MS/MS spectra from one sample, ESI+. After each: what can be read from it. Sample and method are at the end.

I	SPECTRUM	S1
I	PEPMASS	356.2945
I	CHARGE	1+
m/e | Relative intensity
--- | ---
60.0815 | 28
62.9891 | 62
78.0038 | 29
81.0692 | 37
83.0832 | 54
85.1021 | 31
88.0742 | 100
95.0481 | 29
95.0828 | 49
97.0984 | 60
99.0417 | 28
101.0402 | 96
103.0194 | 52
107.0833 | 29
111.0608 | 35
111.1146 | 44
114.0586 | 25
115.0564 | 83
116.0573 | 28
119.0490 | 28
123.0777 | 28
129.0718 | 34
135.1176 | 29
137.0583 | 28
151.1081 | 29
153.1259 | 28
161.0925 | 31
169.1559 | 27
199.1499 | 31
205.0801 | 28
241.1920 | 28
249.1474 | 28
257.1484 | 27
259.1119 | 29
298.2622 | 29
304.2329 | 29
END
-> Formula candidates: C21H42NOS+, score 0.33. Small ions: 88.0742 C4H10NO+, 81.0692 C6H9+. It comes off at 31.7 min.

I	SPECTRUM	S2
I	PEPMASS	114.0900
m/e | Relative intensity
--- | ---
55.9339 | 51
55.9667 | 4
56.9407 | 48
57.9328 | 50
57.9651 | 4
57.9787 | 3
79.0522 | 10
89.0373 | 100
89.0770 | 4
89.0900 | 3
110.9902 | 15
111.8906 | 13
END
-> Composition C6H12NO+; not identified further. A better scan would help confirm this. Much of the strong signal is not assigned to this ion. It comes off at 28.2 min.

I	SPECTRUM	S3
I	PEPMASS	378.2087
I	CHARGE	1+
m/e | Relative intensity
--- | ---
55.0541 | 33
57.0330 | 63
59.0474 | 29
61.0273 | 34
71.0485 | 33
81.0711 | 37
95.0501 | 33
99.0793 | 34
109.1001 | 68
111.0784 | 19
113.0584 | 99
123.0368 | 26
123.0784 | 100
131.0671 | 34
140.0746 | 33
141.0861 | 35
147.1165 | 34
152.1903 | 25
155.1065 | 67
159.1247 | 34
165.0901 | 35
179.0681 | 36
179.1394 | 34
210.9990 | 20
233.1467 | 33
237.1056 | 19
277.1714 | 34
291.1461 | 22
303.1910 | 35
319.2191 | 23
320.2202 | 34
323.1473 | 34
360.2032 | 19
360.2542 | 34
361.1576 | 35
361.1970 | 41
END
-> Ion formula probably C17H32NO8+. A better scan would help confirm this. It comes off at 29.0 min.

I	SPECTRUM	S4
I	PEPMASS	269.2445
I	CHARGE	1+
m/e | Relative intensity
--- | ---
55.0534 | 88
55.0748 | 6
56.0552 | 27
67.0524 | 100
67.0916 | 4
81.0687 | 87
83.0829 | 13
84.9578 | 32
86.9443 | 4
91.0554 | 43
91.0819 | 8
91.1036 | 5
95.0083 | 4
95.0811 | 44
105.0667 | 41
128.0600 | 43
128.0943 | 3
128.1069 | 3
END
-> Ion formula probably C17H33O2+. Much of the strong signal is not assigned to this ion. It comes off at 31.3 min.

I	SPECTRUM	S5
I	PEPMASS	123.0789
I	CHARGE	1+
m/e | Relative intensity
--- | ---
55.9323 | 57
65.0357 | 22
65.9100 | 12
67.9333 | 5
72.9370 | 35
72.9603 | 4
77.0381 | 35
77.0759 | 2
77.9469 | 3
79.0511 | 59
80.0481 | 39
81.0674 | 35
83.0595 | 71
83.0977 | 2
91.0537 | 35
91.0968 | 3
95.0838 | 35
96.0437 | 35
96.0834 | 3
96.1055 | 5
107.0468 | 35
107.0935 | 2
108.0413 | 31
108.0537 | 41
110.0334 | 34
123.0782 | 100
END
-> Ion formula probably C8H11O+. Much of the strong signal is not assigned to this ion. It comes off at 30.2 min.

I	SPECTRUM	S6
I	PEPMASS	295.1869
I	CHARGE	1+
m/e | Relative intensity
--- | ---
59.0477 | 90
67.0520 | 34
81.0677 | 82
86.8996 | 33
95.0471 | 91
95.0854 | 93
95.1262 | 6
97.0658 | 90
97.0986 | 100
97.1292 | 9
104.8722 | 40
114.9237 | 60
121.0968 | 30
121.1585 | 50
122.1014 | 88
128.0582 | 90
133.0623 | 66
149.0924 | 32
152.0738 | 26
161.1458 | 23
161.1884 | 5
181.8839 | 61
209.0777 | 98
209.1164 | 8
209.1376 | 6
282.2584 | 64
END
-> Ion formula probably C17H27O4+. A better scan would help confirm this. Much of the strong signal is not assigned to this ion. It comes off at 28.3 min.

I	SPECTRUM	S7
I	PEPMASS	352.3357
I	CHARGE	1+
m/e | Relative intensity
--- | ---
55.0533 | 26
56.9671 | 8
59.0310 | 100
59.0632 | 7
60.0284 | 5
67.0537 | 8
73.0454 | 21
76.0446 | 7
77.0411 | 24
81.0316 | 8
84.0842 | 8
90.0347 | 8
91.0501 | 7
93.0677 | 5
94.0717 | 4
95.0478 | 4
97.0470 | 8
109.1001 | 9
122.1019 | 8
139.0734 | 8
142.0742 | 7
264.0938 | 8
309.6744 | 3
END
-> Small ions: 109.1001 C8H13+, 67.0537 C5H7+, 55.0533 C4H7+. It comes off at 27.5 min.

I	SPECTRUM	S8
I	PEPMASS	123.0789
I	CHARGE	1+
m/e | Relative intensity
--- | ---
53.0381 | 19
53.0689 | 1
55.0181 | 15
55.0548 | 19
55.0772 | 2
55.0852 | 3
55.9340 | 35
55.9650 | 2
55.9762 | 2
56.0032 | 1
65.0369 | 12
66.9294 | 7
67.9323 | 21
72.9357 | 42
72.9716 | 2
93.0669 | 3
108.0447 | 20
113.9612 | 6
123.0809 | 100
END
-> Ion formula probably C8H11O+. A better scan would help confirm this. It comes off at 28.9 min.

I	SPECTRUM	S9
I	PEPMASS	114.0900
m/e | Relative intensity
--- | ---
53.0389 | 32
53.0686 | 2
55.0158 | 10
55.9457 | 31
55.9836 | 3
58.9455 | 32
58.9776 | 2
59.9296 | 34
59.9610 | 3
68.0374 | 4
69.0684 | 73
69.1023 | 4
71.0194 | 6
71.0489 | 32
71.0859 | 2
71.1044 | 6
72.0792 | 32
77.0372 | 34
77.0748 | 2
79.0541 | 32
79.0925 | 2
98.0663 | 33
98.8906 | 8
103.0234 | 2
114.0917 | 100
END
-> Likely formula C6H11NO ([M+H]+, ion C6H12NO+). Confidence 0.71. It comes off at 28.8 min.
Peak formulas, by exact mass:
114.0917 precursor
79.0541 C6H7+ (H2O + NH3 lost)
72.0792 C4H10N+ (C2H2O lost)
71.0489 C4H7O+ (C2H5N lost)
69.0684 C5H9+ (CH3NO lost)
53.0389 C4H5+ (C2H7NO lost)
Structure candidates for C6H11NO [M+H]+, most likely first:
Caprolactam, OC1=NCCCCC1: 0.17
cyclopentanecarboxamide, NC(=O)C1CCCC1: 0.03
none of these: 0.80

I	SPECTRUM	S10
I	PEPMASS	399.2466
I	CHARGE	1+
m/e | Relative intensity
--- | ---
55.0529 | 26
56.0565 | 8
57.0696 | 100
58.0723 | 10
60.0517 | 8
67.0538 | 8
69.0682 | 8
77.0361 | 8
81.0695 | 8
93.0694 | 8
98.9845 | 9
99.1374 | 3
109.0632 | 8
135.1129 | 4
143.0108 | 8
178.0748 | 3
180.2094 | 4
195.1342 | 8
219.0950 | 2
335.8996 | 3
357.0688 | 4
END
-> [M+H]+ of C18H39O7P; best candidate, uncertain: Tri(butoxyethyl)phosphate, CCCCOCCOP(=O)(OCCOCCCC)OCCOCCCC. Confidence 0.62. It comes off at 30.9 min.
Peak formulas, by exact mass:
109.0632 C7H9O+
93.0694 C7H9+
81.0695 C6H9+
67.0538 C5H7+
57.0696 C4H9+
55.0529 C4H7+
Structure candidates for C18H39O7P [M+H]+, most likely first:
Tri(butoxyethyl)phosphate, CCCCOCCOP(=O)(OCCOCCCC)OCCOCCCC: 0.62
tris[2-[(2-methylpropan-2-yl)oxy]ethyl] phosphate, CC(C)(C)OCCOP(=O)(OCCOC(C)(C)C)OCCOC(C)(C)C: 0.05
tris[2-(2-methylpropoxy)ethyl] phosphate, CC(C)COCCOP(=O)(OCCOCC(C)C)OCCOCC(C)C: 0.04
none of these: 0.29

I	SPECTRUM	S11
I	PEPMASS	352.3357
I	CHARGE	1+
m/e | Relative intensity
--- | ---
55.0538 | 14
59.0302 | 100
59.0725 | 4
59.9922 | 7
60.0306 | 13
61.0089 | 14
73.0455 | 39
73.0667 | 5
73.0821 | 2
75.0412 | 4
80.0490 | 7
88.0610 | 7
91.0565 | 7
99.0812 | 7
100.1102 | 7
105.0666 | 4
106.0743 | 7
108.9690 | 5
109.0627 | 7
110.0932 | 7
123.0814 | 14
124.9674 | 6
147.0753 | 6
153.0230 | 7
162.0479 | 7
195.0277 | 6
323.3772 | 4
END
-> Small ions: 100.1102 C6H14N+, 80.0490 C5H6N+, 55.0538 C4H7+. It comes off at 28.0 min.

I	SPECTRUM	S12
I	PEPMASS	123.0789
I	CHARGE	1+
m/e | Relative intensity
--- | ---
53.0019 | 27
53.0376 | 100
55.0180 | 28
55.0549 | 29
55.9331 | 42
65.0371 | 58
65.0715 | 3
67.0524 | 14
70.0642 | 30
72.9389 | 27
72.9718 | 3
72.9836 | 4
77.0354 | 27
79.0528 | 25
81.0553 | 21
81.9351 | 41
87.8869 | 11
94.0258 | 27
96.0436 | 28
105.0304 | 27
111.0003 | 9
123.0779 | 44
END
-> Small ions: 55.0180 C3H3O+, 53.0376 C4H5+. It comes off at 29.3 min.

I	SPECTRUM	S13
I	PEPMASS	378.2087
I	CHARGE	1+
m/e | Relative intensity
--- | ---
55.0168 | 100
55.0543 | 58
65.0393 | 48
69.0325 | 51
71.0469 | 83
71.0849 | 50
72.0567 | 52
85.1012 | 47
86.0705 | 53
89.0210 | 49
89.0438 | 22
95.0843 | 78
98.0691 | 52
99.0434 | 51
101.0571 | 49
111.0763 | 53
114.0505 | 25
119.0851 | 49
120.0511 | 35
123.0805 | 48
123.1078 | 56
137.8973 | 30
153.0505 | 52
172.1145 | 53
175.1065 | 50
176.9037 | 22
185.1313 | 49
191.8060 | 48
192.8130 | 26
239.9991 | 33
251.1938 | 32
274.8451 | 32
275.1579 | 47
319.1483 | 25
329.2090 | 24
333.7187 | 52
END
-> Ion formula probably C17H32NO8+. This spectrum alone may not be enough to confirm it. Much of the strong signal is not assigned to this ion. It comes off at 28.7 min.

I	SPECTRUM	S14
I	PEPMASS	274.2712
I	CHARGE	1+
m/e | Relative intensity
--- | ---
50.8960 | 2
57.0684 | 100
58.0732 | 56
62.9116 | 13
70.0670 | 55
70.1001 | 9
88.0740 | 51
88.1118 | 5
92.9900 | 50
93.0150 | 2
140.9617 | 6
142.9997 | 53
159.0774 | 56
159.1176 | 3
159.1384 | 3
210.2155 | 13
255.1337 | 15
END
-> Likely formula C16H35NO2 ([M+H]+, ion C16H36NO2+). Much of the strong signal is not assigned to this ion. It comes off at 29.0 min.

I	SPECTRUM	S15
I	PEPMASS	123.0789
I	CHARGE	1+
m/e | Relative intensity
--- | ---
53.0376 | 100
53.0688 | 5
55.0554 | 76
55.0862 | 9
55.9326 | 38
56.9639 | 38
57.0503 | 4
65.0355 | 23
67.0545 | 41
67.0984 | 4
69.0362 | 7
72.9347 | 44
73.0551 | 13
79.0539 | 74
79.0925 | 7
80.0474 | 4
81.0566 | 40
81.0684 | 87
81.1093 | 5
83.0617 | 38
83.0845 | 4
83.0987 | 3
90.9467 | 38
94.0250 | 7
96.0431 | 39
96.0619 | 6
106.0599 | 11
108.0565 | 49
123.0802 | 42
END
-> Ion formula probably C8H11O+. It comes off at 27.7 min.

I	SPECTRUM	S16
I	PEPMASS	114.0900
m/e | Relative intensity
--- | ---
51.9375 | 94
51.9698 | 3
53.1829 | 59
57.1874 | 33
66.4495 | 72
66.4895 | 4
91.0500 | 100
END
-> Ion formula probably C6H12NO+. A better scan would help confirm this. Much of the strong signal is not assigned to this ion. It comes off at 27.6 min.

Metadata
MS platform: 6520 Quadrupole Time-of-Flight LC/MS
Sample: run type: blank
Study: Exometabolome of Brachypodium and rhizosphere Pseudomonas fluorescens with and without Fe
